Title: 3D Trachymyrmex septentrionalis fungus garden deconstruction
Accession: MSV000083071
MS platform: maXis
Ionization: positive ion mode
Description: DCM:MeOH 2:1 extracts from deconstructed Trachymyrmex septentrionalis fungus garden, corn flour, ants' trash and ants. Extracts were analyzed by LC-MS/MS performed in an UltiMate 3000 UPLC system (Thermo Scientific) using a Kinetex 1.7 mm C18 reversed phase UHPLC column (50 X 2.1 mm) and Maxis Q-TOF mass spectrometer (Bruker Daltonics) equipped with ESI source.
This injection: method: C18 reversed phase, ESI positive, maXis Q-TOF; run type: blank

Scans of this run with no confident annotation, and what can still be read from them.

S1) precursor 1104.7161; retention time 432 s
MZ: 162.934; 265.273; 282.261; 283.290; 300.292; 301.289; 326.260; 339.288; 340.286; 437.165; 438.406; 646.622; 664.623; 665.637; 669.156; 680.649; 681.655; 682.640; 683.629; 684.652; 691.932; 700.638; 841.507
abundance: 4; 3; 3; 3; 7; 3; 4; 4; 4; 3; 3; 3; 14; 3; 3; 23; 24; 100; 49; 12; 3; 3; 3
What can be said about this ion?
[M+H]+ of C54H106NO19P; a weak lead is MIPC-D (C24), CCCCCCCCCCCCCCCCCCCCCC(O)C(O)C(=O)NC(COP(=O)(O)OC1C(O)C(O)C(O)C(O)C1OC1OC(CO)C(O)C(O)C1O)C(O)C(O)CCCCCCCCCCCCCC or something close to it. A better scan would help confirm this. Estimated probability 0.51.
Peak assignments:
  684.652: C42H86NO5+
  664.623: C42H82NO4+
  340.286: C20H38NO3+
  300.292: C18H38NO2+
Candidates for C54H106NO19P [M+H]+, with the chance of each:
  17% MIPC-D (C24), CCCCCCCCCCCCCCCCCCCCCC(O)C(O)C(=O)NC(COP(=O)(O)OC1C(O)C(O)C(O)C(O)C1OC1OC(CO)C(O)C(O)C1O)C(O)C(O)CCCCCCCCCCCCCC
  83% none of these

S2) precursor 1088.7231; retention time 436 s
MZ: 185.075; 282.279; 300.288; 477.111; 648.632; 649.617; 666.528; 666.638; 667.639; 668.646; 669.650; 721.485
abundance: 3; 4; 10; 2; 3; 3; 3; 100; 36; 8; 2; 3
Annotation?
Tentative composition C54H107NO18P+. Estimated probability 0.73.
Candidates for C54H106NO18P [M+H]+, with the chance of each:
  16% MIPC t18:0/24:0, CCCCCCCCCCCCCCCCCCCCCCC(O)C(=O)NC(COP(=O)(O)OC1C(O)C(O)C(O)C(O)C1OC1OC(CO)C(O)C(O)C1O)C(O)C(O)CCCCCCCCCCCCCC
  84% none of these

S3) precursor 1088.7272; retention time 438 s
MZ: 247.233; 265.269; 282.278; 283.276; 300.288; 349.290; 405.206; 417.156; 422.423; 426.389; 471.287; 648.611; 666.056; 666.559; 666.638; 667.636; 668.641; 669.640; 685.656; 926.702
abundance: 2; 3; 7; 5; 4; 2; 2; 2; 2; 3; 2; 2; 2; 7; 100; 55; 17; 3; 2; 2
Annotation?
Tentative composition C54H107NO18P+. Likely class: Sphingolipids. Estimated probability 0.73.
Peak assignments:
  666.559: C40H77NO4P+
Candidates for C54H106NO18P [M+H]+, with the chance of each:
  16% MIPC t18:0/24:0, CCCCCCCCCCCCCCCCCCCCCCC(O)C(=O)NC(COP(=O)(O)OC1C(O)C(O)C(O)C(O)C1OC1OC(CO)C(O)C(O)C1O)C(O)C(O)CCCCCCCCCCCCCC
  84% none of these

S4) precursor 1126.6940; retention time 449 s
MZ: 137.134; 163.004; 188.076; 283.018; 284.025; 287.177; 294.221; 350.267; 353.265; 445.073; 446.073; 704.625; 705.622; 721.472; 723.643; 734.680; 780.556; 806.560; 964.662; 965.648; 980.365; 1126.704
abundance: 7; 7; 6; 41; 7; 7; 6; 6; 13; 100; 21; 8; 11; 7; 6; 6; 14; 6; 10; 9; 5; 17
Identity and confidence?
Tentative composition C54H106NNaO19P+.

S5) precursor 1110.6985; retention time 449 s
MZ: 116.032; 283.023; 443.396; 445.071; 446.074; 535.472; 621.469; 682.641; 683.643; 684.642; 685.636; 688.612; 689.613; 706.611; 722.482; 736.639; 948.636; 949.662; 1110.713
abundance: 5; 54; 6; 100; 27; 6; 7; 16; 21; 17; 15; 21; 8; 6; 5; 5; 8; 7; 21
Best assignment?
Tentative composition C54H106NNaO18P+. Likely class: Sphingolipids. A better scan would help confirm this. Estimated probability 0.72.
Peak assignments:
  1110.713: C54H106NNaO18P+ (precursor)
  706.611: C40H85NO6P+
  689.613: C44H81O5+
  685.636: C42H85O6+
  684.642: C42H87NO3P+
  621.469: C35H66NaO7+
  116.032: C2H7NNaO3+

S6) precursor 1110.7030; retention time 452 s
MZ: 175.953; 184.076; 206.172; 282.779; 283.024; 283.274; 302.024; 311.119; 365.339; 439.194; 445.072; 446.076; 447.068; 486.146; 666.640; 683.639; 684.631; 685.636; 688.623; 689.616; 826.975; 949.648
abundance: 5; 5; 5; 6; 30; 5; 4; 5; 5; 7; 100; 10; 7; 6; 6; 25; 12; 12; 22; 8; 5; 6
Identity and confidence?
Tentative composition C54H106NNaO18P+. A better scan would help confirm this.

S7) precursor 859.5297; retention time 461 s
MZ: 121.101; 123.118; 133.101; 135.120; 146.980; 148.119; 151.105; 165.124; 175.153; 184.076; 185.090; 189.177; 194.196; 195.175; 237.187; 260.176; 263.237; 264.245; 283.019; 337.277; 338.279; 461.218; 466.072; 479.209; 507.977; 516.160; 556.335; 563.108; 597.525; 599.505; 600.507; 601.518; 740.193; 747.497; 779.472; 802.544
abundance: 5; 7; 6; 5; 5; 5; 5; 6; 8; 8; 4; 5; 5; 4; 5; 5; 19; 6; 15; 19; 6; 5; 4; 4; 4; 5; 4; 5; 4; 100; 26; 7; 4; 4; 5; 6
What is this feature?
C45H80O13P+; most likely C45H79O13P as [M+H]+. No structure assigned. Likely class: Glycerophospholipids. Estimated probability 0.89.
Peak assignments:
  779.472: C39H72O13P+
  747.497: C43H72O8P+
  601.518: C39H69O4+
  599.505: C39H67O4+
  597.525: C40H69O3+
  263.237: C18H31O+
  237.187: C15H25O2+
  195.175: C13H23O+
  133.101: C10H13+
  123.118: C9H15+
  121.101: C9H13+

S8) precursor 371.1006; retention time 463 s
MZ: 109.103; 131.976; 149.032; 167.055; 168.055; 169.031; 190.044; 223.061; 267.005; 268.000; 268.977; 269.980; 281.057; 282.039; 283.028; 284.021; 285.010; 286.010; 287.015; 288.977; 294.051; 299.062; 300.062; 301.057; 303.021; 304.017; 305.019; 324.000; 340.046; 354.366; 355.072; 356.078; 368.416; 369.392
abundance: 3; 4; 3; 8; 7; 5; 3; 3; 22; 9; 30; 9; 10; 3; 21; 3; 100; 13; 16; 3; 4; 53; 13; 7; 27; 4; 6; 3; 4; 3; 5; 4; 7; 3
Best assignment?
Reads as siloxane background ion. Estimated probability 0.95.
